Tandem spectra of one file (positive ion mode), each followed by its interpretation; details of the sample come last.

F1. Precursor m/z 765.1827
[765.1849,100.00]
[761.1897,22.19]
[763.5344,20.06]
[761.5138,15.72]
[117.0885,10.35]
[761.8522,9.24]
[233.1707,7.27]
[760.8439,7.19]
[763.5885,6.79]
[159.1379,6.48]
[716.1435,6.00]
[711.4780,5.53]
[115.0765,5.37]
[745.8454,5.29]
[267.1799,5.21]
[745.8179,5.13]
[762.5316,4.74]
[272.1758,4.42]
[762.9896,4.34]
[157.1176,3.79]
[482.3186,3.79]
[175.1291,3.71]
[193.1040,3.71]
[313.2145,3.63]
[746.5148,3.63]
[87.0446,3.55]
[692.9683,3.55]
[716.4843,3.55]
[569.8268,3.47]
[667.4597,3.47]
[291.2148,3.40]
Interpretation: Ion formula probably C32H38NaO20+. This scan alone may not settle the call. Observed at 9.6 min.

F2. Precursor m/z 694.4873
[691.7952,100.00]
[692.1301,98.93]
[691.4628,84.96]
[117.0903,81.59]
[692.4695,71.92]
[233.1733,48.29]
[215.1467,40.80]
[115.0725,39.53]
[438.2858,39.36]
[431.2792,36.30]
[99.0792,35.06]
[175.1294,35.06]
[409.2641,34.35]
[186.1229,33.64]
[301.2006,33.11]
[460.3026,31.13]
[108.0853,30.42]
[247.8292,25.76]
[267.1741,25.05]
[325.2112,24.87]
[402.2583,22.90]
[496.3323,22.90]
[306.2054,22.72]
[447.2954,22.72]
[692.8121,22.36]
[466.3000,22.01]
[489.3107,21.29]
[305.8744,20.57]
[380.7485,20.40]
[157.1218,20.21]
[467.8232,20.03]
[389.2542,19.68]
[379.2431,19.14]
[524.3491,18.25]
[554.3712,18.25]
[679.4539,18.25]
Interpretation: Fragments with one fitting formula: 157.1218 C9H17O2+, 117.0903 C6H13O2+. Formula: undetermined. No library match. Observed at 9.6 min.

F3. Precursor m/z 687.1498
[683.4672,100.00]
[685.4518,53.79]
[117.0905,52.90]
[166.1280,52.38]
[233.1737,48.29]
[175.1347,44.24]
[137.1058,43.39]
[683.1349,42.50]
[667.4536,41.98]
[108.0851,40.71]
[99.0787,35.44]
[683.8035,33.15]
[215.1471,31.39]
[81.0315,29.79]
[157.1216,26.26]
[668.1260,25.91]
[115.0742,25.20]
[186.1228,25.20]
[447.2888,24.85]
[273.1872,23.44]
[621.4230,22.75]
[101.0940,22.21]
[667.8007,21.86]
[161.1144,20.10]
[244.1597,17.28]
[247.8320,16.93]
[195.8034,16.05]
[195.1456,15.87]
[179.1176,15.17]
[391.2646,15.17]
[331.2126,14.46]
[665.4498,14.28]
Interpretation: Fragments with one fitting formula: 157.1216 C9H17O2+, 117.0905 C6H13O2+. Formula: undetermined. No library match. Observed at 9.6 min.
